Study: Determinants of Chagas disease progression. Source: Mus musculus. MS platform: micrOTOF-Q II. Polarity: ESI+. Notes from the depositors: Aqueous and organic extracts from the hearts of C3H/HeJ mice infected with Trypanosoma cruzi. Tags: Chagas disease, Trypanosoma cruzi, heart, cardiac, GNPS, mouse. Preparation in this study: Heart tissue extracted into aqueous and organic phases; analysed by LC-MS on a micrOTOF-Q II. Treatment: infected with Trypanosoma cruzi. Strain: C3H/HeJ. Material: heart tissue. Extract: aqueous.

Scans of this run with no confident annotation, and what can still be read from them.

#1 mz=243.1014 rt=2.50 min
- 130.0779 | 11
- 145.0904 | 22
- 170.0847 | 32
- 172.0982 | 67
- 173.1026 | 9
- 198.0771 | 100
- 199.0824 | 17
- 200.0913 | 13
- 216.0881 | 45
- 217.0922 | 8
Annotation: Neutral losses: HCN to 216.0881, CH3NO to 198.0771. Ranked ion formulas (unconfirmed): C10H15N2O5+, score 0.11.

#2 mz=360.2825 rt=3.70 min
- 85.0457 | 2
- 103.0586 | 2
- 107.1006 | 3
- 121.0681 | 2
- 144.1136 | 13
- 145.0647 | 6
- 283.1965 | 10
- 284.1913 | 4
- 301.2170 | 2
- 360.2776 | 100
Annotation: No annotation.

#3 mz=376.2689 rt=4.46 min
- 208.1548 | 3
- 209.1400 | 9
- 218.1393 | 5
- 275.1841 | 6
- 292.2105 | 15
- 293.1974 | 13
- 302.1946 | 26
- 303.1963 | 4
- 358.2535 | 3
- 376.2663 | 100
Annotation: Ranked ion formulas (unconfirmed): C19H38NO6+, score 0.32.

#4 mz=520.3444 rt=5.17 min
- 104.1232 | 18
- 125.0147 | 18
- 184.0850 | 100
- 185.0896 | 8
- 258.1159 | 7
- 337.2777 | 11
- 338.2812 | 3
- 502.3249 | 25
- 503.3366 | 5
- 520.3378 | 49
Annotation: Ranked ion formulas (unconfirmed): C26H51NO7P+, score 0.18.

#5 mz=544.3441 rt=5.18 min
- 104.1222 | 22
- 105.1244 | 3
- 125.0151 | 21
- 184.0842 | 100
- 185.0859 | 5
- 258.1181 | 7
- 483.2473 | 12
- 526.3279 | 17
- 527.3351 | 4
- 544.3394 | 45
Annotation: Neutral losses: H2O to 526.3279. Ranked ion formulas (unconfirmed): C28H51NO7P+, score 0.11.

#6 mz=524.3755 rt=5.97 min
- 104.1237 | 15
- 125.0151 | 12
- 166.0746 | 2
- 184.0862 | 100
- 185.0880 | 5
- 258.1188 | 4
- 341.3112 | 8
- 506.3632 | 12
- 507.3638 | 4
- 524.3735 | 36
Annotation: Neutral losses: H2O to 506.3632. Ranked ion formulas (unconfirmed): C26H55NO7P+, score 0.72. Top candidate: [M+H]+ of C26H54NO7P.

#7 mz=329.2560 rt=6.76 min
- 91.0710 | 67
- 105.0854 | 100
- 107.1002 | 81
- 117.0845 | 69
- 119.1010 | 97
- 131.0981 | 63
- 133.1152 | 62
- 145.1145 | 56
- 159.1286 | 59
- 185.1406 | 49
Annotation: No confident match or formula.

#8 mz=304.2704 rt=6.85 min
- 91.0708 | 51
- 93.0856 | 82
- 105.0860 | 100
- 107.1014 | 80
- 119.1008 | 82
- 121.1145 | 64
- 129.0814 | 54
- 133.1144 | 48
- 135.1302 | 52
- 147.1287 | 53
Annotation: Not annotated.

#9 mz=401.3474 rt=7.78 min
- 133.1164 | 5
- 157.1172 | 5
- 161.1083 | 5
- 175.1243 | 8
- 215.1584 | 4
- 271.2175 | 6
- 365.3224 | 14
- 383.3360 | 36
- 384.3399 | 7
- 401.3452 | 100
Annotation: Neutral losses: H2O to 383.3360, 2 H2O to 365.3224. Ranked ion formulas (unconfirmed): C27H45O2+, score 0.35.

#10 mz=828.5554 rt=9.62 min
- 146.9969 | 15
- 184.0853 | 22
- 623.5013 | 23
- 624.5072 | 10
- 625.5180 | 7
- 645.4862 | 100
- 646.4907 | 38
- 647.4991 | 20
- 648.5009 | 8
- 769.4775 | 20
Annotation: Tentative composition C46H80NNaO8P+. Estimated probability 0.66.
Annotated peaks: 769.4775 C43H71NaO8P+ (C3H9N lost)

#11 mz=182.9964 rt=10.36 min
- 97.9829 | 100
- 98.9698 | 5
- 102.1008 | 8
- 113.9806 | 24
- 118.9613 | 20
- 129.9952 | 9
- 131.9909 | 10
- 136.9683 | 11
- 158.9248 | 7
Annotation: Reads as inorganic or metal-containing ion. Estimated probability 0.80.

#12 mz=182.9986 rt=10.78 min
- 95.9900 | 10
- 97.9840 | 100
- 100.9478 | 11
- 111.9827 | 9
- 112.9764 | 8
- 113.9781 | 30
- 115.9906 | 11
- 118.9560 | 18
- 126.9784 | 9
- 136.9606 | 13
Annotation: Reads as inorganic or metal-containing ion. Estimated probability 0.80.
